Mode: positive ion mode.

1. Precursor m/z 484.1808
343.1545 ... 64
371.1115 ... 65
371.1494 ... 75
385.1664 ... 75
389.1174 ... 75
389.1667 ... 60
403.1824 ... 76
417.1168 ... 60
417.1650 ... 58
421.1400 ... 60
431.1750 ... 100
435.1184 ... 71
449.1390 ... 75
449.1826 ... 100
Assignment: Tentative composition C22H30NO11+. Observed at 5.4 min.

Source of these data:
Source given for the study: environmental samples
Mass spectrometer: Q Exactive
Study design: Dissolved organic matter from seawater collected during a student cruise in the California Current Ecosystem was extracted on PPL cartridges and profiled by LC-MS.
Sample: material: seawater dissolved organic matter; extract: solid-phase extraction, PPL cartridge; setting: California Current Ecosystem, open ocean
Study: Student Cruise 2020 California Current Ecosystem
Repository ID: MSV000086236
